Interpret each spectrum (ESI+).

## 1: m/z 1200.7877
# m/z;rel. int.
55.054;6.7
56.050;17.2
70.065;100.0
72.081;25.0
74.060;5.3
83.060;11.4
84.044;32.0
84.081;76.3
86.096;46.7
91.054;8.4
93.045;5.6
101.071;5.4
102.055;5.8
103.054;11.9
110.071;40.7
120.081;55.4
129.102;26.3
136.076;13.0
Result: Fragments with one fitting formula: 136.076 C8H10NO+, 129.102 C6H13N2O+, 120.081 C8H10N+, 110.071 C5H8N3+, 103.054 C8H7+, 102.055 C4H8NO2+, 101.071 C4H9N2O+, 93.045 C5H5N2+, 91.054 C7H7+, 86.096 C5H12N+, 84.081 C5H10N+, 84.044 C4H6NO+, 83.060 C4H7N2+, 74.060 C3H8NO+, 72.081 C4H10N+, 70.065 C4H8N+, 56.050 C3H6N+, 55.054 C4H7+. Commonly read as 120.081 (phenylalanine immonium), 110.071 (histidine immonium), 86.096 (leucine or isoleucine immonium), though other structures fit. Formula: undetermined. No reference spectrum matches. RT = 4.9 min

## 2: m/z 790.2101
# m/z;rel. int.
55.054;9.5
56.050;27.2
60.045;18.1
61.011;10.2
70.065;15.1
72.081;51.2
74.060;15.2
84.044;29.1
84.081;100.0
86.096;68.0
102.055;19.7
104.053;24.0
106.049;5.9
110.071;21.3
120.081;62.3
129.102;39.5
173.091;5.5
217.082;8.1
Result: Fragments with one fitting formula: 173.091 C7H13N2O3+, 129.102 C6H13N2O+, 120.081 C8H10N+, 110.071 C5H8N3+, 106.049 C3H8NO3+, 102.055 C4H8NO2+, 86.096 C5H12N+, 84.081 C5H10N+, 84.044 C4H6NO+, 74.060 C3H8NO+, 72.081 C4H10N+, 70.065 C4H8N+, 60.045 C2H6NO+, 56.050 C3H6N+, 55.054 C4H7+. Commonly read as 120.081 (phenylalanine immonium), 110.071 (histidine immonium), 86.096 (leucine or isoleucine immonium), though other structures fit. Formula: undetermined. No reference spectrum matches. RT = 4.7 min

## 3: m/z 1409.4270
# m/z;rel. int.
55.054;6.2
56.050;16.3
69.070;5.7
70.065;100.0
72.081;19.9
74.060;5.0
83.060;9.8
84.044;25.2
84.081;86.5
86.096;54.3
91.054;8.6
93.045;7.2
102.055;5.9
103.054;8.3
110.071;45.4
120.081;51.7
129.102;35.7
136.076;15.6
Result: Fragments with one fitting formula: 136.076 C8H10NO+, 129.102 C6H13N2O+, 120.081 C8H10N+, 110.071 C5H8N3+, 103.054 C8H7+, 102.055 C4H8NO2+, 93.045 C5H5N2+, 91.054 C7H7+, 86.096 C5H12N+, 84.081 C5H10N+, 84.044 C4H6NO+, 83.060 C4H7N2+, 74.060 C3H8NO+, 72.081 C4H10N+, 70.065 C4H8N+, 69.070 C5H9+, 56.050 C3H6N+, 55.054 C4H7+. Commonly read as 136.076 (tyrosine immonium), 120.081 (phenylalanine immonium), 110.071 (histidine immonium), though other structures fit. Formula: undetermined. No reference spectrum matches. RT = 4.8 min

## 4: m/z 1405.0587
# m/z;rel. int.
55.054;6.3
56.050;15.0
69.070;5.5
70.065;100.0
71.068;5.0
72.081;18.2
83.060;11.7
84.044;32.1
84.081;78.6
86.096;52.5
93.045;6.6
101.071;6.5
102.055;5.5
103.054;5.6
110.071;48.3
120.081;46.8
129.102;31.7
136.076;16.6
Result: Fragments with one fitting formula: 136.076 C8H10NO+, 129.102 C6H13N2O+, 120.081 C8H10N+, 110.071 C5H8N3+, 103.054 C8H7+, 102.055 C4H8NO2+, 101.071 C4H9N2O+, 93.045 C5H5N2+, 86.096 C5H12N+, 84.081 C5H10N+, 84.044 C4H6NO+, 83.060 C4H7N2+, 72.081 C4H10N+, 70.065 C4H8N+, 69.070 C5H9+, 56.050 C3H6N+, 55.054 C4H7+. Commonly read as 136.076 (tyrosine immonium), 120.081 (phenylalanine immonium), 110.071 (histidine immonium), though other structures fit. Formula: undetermined. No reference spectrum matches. RT = 4.9 min

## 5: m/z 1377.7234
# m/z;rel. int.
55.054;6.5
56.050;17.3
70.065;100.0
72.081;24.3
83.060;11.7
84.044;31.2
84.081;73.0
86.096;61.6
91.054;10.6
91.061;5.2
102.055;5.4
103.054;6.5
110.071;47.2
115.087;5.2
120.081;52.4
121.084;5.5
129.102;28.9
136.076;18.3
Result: Fragments with one fitting formula: 136.076 C8H10NO+, 129.102 C6H13N2O+, 120.081 C8H10N+, 110.071 C5H8N3+, 103.054 C8H7+, 102.055 C4H8NO2+, 91.054 C7H7+, 86.096 C5H12N+, 84.081 C5H10N+, 84.044 C4H6NO+, 83.060 C4H7N2+, 72.081 C4H10N+, 70.065 C4H8N+, 56.050 C3H6N+, 55.054 C4H7+. Commonly read as 136.076 (tyrosine immonium), 120.081 (phenylalanine immonium), 110.071 (histidine immonium), though other structures fit. Formula: undetermined. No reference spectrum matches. RT = 4.9 min

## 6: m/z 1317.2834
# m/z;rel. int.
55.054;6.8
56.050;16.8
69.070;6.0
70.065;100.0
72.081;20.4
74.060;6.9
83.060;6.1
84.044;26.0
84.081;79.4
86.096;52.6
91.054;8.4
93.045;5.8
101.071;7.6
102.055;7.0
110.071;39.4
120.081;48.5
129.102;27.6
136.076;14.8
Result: Fragments with one fitting formula: 136.076 C8H10NO+, 129.102 C6H13N2O+, 120.081 C8H10N+, 110.071 C5H8N3+, 102.055 C4H8NO2+, 101.071 C4H9N2O+, 93.045 C5H5N2+, 91.054 C7H7+, 86.096 C5H12N+, 84.081 C5H10N+, 84.044 C4H6NO+, 83.060 C4H7N2+, 74.060 C3H8NO+, 72.081 C4H10N+, 70.065 C4H8N+, 69.070 C5H9+, 56.050 C3H6N+, 55.054 C4H7+. Commonly read as 120.081 (phenylalanine immonium), 110.071 (histidine immonium), 86.096 (leucine or isoleucine immonium), though other structures fit. Formula: undetermined. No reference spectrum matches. RT = 4.9 min

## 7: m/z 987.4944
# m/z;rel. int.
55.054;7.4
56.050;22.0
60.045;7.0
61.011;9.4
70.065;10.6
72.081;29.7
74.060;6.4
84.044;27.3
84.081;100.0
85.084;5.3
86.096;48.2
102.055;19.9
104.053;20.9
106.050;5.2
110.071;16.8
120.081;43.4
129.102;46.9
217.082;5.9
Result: Fragments with one fitting formula: 129.102 C6H13N2O+, 120.081 C8H10N+, 110.071 C5H8N3+, 106.050 C3H8NO3+, 102.055 C4H8NO2+, 86.096 C5H12N+, 84.081 C5H10N+, 84.044 C4H6NO+, 74.060 C3H8NO+, 72.081 C4H10N+, 70.065 C4H8N+, 60.045 C2H6NO+, 56.050 C3H6N+, 55.054 C4H7+. Commonly read as 120.081 (phenylalanine immonium), 110.071 (histidine immonium), 86.096 (leucine or isoleucine immonium), though other structures fit. Formula: undetermined. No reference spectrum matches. RT = 4.7 min

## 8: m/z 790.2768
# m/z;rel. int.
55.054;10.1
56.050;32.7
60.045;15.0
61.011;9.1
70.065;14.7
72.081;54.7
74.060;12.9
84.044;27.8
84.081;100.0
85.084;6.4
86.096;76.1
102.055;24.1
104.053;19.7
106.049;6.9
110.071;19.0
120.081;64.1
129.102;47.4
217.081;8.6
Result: Fragments with one fitting formula: 129.102 C6H13N2O+, 120.081 C8H10N+, 110.071 C5H8N3+, 106.049 C3H8NO3+, 102.055 C4H8NO2+, 86.096 C5H12N+, 84.081 C5H10N+, 84.044 C4H6NO+, 74.060 C3H8NO+, 72.081 C4H10N+, 70.065 C4H8N+, 60.045 C2H6NO+, 56.050 C3H6N+, 55.054 C4H7+. Commonly read as 120.081 (phenylalanine immonium), 110.071 (histidine immonium), 86.096 (leucine or isoleucine immonium), though other structures fit. Formula: undetermined. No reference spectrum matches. RT = 4.7 min

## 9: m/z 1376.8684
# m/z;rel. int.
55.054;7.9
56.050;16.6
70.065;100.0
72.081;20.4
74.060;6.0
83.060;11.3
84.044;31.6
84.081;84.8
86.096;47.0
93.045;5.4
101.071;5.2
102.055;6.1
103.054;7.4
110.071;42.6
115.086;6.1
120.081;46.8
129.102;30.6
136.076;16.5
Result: Fragments with one fitting formula: 136.076 C8H10NO+, 129.102 C6H13N2O+, 120.081 C8H10N+, 115.086 C5H11N2O+, 110.071 C5H8N3+, 103.054 C8H7+, 102.055 C4H8NO2+, 101.071 C4H9N2O+, 93.045 C5H5N2+, 86.096 C5H12N+, 84.081 C5H10N+, 84.044 C4H6NO+, 83.060 C4H7N2+, 74.060 C3H8NO+, 72.081 C4H10N+, 70.065 C4H8N+, 56.050 C3H6N+, 55.054 C4H7+. Commonly read as 136.076 (tyrosine immonium), 120.081 (phenylalanine immonium), 110.071 (histidine immonium), though other structures fit. Formula: undetermined. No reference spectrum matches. RT = 4.9 min

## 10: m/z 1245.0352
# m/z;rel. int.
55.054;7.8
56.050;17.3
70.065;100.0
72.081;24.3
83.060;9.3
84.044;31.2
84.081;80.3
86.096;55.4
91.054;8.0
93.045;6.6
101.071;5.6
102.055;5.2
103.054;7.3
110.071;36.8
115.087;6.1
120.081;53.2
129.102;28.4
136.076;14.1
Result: Fragments with one fitting formula: 136.076 C8H10NO+, 129.102 C6H13N2O+, 120.081 C8H10N+, 115.087 C5H11N2O+, 110.071 C5H8N3+, 103.054 C8H7+, 102.055 C4H8NO2+, 101.071 C4H9N2O+, 93.045 C5H5N2+, 91.054 C7H7+, 86.096 C5H12N+, 84.081 C5H10N+, 84.044 C4H6NO+, 83.060 C4H7N2+, 72.081 C4H10N+, 70.065 C4H8N+, 56.050 C3H6N+, 55.054 C4H7+. Commonly read as 120.081 (phenylalanine immonium), 110.071 (histidine immonium), 86.096 (leucine or isoleucine immonium), though other structures fit. Formula: undetermined. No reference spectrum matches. RT = 4.9 min

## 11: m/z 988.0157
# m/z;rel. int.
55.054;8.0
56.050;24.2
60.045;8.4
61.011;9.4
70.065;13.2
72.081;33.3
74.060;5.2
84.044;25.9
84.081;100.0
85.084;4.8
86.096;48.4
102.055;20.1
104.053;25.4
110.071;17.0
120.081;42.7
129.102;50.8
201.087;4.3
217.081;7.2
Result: Fragments with one fitting formula: 129.102 C6H13N2O+, 120.081 C8H10N+, 110.071 C5H8N3+, 102.055 C4H8NO2+, 86.096 C5H12N+, 84.081 C5H10N+, 84.044 C4H6NO+, 74.060 C3H8NO+, 72.081 C4H10N+, 70.065 C4H8N+, 60.045 C2H6NO+, 56.050 C3H6N+, 55.054 C4H7+. Commonly read as 120.081 (phenylalanine immonium), 110.071 (histidine immonium), 86.096 (leucine or isoleucine immonium), though other structures fit. Formula: undetermined. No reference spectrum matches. RT = 4.7 min

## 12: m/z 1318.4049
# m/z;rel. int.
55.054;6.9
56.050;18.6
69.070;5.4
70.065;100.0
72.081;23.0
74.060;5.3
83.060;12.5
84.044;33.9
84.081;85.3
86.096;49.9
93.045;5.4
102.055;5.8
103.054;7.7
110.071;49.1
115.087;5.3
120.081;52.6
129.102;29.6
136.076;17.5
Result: Fragments with one fitting formula: 136.076 C8H10NO+, 129.102 C6H13N2O+, 120.081 C8H10N+, 115.087 C5H11N2O+, 110.071 C5H8N3+, 103.054 C8H7+, 102.055 C4H8NO2+, 93.045 C5H5N2+, 86.096 C5H12N+, 84.081 C5H10N+, 84.044 C4H6NO+, 83.060 C4H7N2+, 74.060 C3H8NO+, 72.081 C4H10N+, 70.065 C4H8N+, 69.070 C5H9+, 56.050 C3H6N+, 55.054 C4H7+. Commonly read as 136.076 (tyrosine immonium), 120.081 (phenylalanine immonium), 110.071 (histidine immonium), though other structures fit. Formula: undetermined. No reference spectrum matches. RT = 4.9 min

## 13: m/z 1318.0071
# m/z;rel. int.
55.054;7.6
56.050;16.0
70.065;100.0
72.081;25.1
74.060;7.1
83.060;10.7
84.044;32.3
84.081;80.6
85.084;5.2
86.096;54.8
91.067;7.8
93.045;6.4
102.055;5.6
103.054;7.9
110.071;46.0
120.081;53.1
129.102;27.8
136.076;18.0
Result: Fragments with one fitting formula: 136.076 C8H10NO+, 129.102 C6H13N2O+, 120.081 C8H10N+, 110.071 C5H8N3+, 103.054 C8H7+, 102.055 C4H8NO2+, 93.045 C5H5N2+, 86.096 C5H12N+, 84.081 C5H10N+, 84.044 C4H6NO+, 83.060 C4H7N2+, 74.060 C3H8NO+, 72.081 C4H10N+, 70.065 C4H8N+, 56.050 C3H6N+, 55.054 C4H7+. Commonly read as 136.076 (tyrosine immonium), 120.081 (phenylalanine immonium), 110.071 (histidine immonium), though other structures fit. Formula: undetermined. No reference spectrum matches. RT = 4.9 min

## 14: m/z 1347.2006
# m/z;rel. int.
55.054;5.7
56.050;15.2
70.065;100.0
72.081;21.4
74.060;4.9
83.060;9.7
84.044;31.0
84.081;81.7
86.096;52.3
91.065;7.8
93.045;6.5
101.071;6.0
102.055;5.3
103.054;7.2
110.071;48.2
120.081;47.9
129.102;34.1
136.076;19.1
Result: Fragments with one fitting formula: 136.076 C8H10NO+, 129.102 C6H13N2O+, 120.081 C8H10N+, 110.071 C5H8N3+, 103.054 C8H7+, 102.055 C4H8NO2+, 101.071 C4H9N2O+, 93.045 C5H5N2+, 86.096 C5H12N+, 84.081 C5H10N+, 84.044 C4H6NO+, 83.060 C4H7N2+, 72.081 C4H10N+, 70.065 C4H8N+, 56.050 C3H6N+, 55.054 C4H7+. Commonly read as 136.076 (tyrosine immonium), 120.081 (phenylalanine immonium), 110.071 (histidine immonium), though other structures fit. Formula: undetermined. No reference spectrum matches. RT = 4.9 min

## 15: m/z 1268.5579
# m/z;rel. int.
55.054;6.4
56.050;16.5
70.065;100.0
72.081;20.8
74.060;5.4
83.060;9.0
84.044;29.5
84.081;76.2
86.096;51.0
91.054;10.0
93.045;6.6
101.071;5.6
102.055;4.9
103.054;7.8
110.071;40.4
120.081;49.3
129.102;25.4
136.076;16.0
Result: Fragments with one fitting formula: 136.076 C8H10NO+, 129.102 C6H13N2O+, 120.081 C8H10N+, 110.071 C5H8N3+, 103.054 C8H7+, 101.071 C4H9N2O+, 93.045 C5H5N2+, 91.054 C7H7+, 86.096 C5H12N+, 84.081 C5H10N+, 84.044 C4H6NO+, 83.060 C4H7N2+, 74.060 C3H8NO+, 72.081 C4H10N+, 70.065 C4H8N+, 56.050 C3H6N+, 55.054 C4H7+. Commonly read as 136.076 (tyrosine immonium), 120.081 (phenylalanine immonium), 110.071 (histidine immonium), though other structures fit. Formula: undetermined. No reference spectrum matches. RT = 4.9 min

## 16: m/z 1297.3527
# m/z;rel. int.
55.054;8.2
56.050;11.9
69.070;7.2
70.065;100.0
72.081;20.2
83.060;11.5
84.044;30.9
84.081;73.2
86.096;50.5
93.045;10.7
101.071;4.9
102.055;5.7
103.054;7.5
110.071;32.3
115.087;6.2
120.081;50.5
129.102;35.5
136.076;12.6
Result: Fragments with one fitting formula: 136.076 C8H10NO+, 129.102 C6H13N2O+, 120.081 C8H10N+, 115.087 C5H11N2O+, 110.071 C5H8N3+, 103.054 C8H7+, 102.055 C4H8NO2+, 93.045 C5H5N2+, 86.096 C5H12N+, 84.081 C5H10N+, 84.044 C4H6NO+, 83.060 C4H7N2+, 72.081 C4H10N+, 70.065 C4H8N+, 69.070 C5H9+, 56.050 C3H6N+, 55.054 C4H7+. Commonly read as 120.081 (phenylalanine immonium), 110.071 (histidine immonium), 86.096 (leucine or isoleucine immonium), though other structures fit. Formula: undetermined. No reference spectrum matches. RT = 4.8 min

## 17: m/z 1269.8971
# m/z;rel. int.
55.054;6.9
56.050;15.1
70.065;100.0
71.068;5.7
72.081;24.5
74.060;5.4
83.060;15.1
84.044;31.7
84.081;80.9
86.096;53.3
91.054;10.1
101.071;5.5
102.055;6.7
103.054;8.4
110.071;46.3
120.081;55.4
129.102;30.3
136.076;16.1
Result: Fragments with one fitting formula: 136.076 C8H10NO+, 129.102 C6H13N2O+, 120.081 C8H10N+, 110.071 C5H8N3+, 103.054 C8H7+, 102.055 C4H8NO2+, 101.071 C4H9N2O+, 91.054 C7H7+, 86.096 C5H12N+, 84.081 C5H10N+, 84.044 C4H6NO+, 83.060 C4H7N2+, 74.060 C3H8NO+, 72.081 C4H10N+, 70.065 C4H8N+, 56.050 C3H6N+, 55.054 C4H7+. Commonly read as 136.076 (tyrosine immonium), 120.081 (phenylalanine immonium), 110.071 (histidine immonium), though other structures fit. Formula: undetermined. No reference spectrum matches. RT = 4.8 min

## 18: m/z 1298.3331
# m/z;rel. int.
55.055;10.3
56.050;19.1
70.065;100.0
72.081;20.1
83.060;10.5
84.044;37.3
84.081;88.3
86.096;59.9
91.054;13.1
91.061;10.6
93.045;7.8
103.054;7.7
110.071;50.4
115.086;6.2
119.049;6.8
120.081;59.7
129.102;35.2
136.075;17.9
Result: Fragments with one fitting formula: 136.075 C8H10NO+, 129.102 C6H13N2O+, 120.081 C8H10N+, 115.086 C5H11N2O+, 110.071 C5H8N3+, 103.054 C8H7+, 93.045 C5H5N2+, 91.054 C7H7+, 86.096 C5H12N+, 84.081 C5H10N+, 84.044 C4H6NO+, 83.060 C4H7N2+, 72.081 C4H10N+, 70.065 C4H8N+, 56.050 C3H6N+, 55.055 C4H7+. Commonly read as 136.075 (tyrosine immonium), 120.081 (phenylalanine immonium), 110.071 (histidine immonium), though other structures fit. Formula: undetermined. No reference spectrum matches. RT = 4.9 min

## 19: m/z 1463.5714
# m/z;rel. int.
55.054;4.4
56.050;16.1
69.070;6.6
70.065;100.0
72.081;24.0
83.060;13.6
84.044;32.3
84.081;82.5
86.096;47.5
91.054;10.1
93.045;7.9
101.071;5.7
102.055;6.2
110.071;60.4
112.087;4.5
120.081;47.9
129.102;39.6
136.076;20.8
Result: Fragments with one fitting formula: 136.076 C8H10NO+, 129.102 C6H13N2O+, 120.081 C8H10N+, 110.071 C5H8N3+, 102.055 C4H8NO2+, 101.071 C4H9N2O+, 93.045 C5H5N2+, 91.054 C7H7+, 86.096 C5H12N+, 84.081 C5H10N+, 84.044 C4H6NO+, 83.060 C4H7N2+, 72.081 C4H10N+, 70.065 C4H8N+, 69.070 C5H9+, 56.050 C3H6N+. Commonly read as 136.076 (tyrosine immonium), 120.081 (phenylalanine immonium), 110.071 (histidine immonium), though other structures fit. Formula: undetermined. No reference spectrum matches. RT = 4.9 min

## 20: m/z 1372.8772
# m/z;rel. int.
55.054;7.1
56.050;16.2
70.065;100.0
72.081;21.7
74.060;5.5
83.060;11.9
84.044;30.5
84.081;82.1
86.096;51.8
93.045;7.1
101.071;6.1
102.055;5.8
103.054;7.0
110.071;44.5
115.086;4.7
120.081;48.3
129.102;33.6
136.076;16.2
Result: Fragments with one fitting formula: 136.076 C8H10NO+, 129.102 C6H13N2O+, 120.081 C8H10N+, 110.071 C5H8N3+, 103.054 C8H7+, 102.055 C4H8NO2+, 101.071 C4H9N2O+, 93.045 C5H5N2+, 86.096 C5H12N+, 84.081 C5H10N+, 84.044 C4H6NO+, 83.060 C4H7N2+, 74.060 C3H8NO+, 72.081 C4H10N+, 70.065 C4H8N+, 56.050 C3H6N+, 55.054 C4H7+. Commonly read as 136.076 (tyrosine immonium), 120.081 (phenylalanine immonium), 110.071 (histidine immonium), though other structures fit. Formula: undetermined. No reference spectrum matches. RT = 4.8 min

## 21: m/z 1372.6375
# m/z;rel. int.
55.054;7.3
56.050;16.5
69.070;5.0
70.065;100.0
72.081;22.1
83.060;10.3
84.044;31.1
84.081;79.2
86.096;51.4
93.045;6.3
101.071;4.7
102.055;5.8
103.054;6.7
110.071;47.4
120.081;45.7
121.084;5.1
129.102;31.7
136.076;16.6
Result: Fragments with one fitting formula: 136.076 C8H10NO+, 129.102 C6H13N2O+, 120.081 C8H10N+, 110.071 C5H8N3+, 103.054 C8H7+, 102.055 C4H8NO2+, 93.045 C5H5N2+, 86.096 C5H12N+, 84.081 C5H10N+, 84.044 C4H6NO+, 83.060 C4H7N2+, 72.081 C4H10N+, 70.065 C4H8N+, 69.070 C5H9+, 56.050 C3H6N+, 55.054 C4H7+. Commonly read as 136.076 (tyrosine immonium), 120.081 (phenylalanine immonium), 110.071 (histidine immonium), though other structures fit. Formula: undetermined. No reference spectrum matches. RT = 4.9 min

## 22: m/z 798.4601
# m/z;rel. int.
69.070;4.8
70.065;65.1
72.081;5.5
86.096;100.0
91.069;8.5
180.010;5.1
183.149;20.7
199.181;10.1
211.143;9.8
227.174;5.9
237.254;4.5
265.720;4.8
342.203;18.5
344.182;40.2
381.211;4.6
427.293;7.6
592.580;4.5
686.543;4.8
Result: Fragments with one fitting formula: 86.096 C5H12N+, 72.081 C4H10N+, 70.065 C4H8N+. Commonly read as 86.096 (leucine or isoleucine immonium), 70.065 (proline immonium), though other structures fit. Formula: undetermined. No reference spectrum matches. RT = 4.7 min

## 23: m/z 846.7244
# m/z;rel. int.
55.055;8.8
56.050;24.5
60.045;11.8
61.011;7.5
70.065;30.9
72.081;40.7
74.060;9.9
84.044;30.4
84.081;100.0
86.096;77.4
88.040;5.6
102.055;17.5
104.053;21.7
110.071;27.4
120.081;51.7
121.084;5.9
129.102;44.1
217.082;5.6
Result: Fragments with one fitting formula: 129.102 C6H13N2O+, 120.081 C8H10N+, 110.071 C5H8N3+, 102.055 C4H8NO2+, 88.040 C3H6NO2+, 86.096 C5H12N+, 84.081 C5H10N+, 84.044 C4H6NO+, 74.060 C3H8NO+, 72.081 C4H10N+, 70.065 C4H8N+, 60.045 C2H6NO+, 56.050 C3H6N+, 55.055 C4H7+. Commonly read as 120.081 (phenylalanine immonium), 110.071 (histidine immonium), 86.096 (leucine or isoleucine immonium), though other structures fit. Formula: undetermined. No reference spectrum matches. RT = 4.8 min

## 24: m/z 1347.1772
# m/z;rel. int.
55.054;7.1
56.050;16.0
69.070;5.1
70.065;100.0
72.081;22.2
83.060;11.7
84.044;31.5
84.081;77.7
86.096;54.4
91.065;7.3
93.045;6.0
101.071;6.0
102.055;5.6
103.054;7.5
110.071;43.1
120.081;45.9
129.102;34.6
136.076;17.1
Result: Fragments with one fitting formula: 136.076 C8H10NO+, 129.102 C6H13N2O+, 120.081 C8H10N+, 110.071 C5H8N3+, 103.054 C8H7+, 102.055 C4H8NO2+, 101.071 C4H9N2O+, 93.045 C5H5N2+, 86.096 C5H12N+, 84.081 C5H10N+, 84.044 C4H6NO+, 83.060 C4H7N2+, 72.081 C4H10N+, 70.065 C4H8N+, 69.070 C5H9+, 56.050 C3H6N+, 55.054 C4H7+. Commonly read as 136.076 (tyrosine immonium), 120.081 (phenylalanine immonium), 110.071 (histidine immonium), though other structures fit. Formula: undetermined. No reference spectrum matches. RT = 4.8 min

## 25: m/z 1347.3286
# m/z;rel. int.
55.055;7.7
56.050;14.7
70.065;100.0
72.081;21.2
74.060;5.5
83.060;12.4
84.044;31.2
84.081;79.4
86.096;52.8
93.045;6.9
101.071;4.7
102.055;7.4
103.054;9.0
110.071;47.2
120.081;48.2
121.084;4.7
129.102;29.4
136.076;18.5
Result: Fragments with one fitting formula: 136.076 C8H10NO+, 129.102 C6H13N2O+, 120.081 C8H10N+, 110.071 C5H8N3+, 103.054 C8H7+, 102.055 C4H8NO2+, 93.045 C5H5N2+, 86.096 C5H12N+, 84.081 C5H10N+, 84.044 C4H6NO+, 83.060 C4H7N2+, 74.060 C3H8NO+, 72.081 C4H10N+, 70.065 C4H8N+, 56.050 C3H6N+, 55.055 C4H7+. Commonly read as 136.076 (tyrosine immonium), 120.081 (phenylalanine immonium), 110.071 (histidine immonium), though other structures fit. Formula: undetermined. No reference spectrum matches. RT = 4.9 min

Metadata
Sample origin: Mus musculus
MS platform: Q Exactive
Study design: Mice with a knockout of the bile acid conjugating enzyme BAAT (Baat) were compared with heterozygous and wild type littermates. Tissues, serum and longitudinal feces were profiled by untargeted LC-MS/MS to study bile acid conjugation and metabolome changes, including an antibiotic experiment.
Material: feces
Genotype: Baat knockout
Extract: 70% methanol
Study: BAAT knockout mouse metabolome
